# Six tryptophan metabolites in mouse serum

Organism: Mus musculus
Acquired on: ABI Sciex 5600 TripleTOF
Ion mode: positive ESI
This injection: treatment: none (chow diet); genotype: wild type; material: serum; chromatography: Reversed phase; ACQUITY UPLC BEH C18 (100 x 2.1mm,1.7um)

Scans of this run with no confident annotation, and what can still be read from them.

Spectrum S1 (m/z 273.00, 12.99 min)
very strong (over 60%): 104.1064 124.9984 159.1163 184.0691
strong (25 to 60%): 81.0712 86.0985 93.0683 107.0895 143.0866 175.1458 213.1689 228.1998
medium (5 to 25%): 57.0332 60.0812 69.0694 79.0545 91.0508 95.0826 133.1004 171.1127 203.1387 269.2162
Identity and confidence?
Likely inorganic or metal-containing ion. This scan alone may not settle the call.

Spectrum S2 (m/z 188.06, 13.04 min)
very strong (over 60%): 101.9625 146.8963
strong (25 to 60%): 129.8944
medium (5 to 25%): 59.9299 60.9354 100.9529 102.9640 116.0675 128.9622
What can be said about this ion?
Likely inorganic or metal-containing ion.

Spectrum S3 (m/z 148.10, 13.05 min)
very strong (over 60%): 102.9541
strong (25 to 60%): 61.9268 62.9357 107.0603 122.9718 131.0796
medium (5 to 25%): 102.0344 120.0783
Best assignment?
Likely inorganic or metal-containing ion. This scan alone may not settle the call.

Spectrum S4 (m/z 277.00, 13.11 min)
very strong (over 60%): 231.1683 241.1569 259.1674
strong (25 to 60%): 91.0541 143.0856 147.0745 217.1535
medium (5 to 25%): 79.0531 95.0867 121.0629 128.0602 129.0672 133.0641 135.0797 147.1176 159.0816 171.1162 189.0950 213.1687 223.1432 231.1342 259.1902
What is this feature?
Small ions: 91.0541 C7H7+. Possible markers: 91.0541 (benzyl or tropylium). No confident formula. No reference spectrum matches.

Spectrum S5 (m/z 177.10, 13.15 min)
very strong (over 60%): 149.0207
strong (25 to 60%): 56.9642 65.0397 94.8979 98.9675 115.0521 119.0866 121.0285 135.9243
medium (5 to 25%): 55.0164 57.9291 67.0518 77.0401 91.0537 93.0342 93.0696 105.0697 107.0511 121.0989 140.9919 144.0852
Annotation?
Small ions: 93.0696 C7H9+. No confident formula. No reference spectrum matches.

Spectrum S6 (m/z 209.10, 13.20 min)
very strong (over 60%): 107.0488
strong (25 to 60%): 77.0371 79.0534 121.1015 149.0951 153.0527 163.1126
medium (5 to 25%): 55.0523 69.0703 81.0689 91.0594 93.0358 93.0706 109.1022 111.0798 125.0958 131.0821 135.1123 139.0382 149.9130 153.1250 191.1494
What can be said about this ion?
Likely inorganic or metal-containing ion. This scan alone may not settle the call.

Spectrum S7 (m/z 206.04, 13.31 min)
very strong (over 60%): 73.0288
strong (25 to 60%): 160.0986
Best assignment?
Likely inorganic or metal-containing ion. This scan alone may not settle the call.

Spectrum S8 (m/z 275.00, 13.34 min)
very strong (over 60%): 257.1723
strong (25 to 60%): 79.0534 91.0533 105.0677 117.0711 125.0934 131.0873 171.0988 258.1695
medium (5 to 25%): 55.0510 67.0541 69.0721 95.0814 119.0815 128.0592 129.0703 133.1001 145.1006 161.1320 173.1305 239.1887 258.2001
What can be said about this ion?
Small ions: 67.0541 C5H7+. No confident formula. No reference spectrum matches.

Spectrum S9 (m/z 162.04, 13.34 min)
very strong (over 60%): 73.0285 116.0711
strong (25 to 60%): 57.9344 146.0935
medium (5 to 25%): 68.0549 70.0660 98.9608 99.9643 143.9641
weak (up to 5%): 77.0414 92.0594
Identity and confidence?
Small ions: 73.0285 C3H5O2+. No confident formula. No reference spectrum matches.

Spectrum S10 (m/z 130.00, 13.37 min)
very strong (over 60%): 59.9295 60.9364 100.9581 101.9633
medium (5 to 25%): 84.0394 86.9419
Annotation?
Likely inorganic or metal-containing ion.

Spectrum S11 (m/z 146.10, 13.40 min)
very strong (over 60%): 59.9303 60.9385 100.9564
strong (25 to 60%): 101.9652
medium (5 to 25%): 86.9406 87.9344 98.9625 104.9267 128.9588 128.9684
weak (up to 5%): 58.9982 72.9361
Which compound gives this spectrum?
Likely inorganic or metal-containing ion.

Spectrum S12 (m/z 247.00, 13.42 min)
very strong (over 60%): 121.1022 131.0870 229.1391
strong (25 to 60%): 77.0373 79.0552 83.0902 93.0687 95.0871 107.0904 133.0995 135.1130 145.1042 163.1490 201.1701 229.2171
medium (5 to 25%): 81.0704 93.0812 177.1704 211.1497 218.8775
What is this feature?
Likely inorganic or metal-containing ion. This scan alone may not settle the call.

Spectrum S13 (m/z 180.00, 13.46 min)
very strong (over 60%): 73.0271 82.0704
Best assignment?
Likely inorganic or metal-containing ion. This scan alone may not settle the call.

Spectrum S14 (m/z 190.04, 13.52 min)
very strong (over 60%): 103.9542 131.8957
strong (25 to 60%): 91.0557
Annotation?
Likely inorganic or metal-containing ion. This scan alone may not settle the call.

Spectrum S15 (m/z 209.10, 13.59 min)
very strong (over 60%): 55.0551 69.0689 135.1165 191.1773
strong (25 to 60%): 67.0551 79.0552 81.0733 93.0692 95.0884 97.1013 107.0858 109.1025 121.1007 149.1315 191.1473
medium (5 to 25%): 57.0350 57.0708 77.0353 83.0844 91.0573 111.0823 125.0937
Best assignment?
Likely inorganic or metal-containing ion. This scan alone may not settle the call.
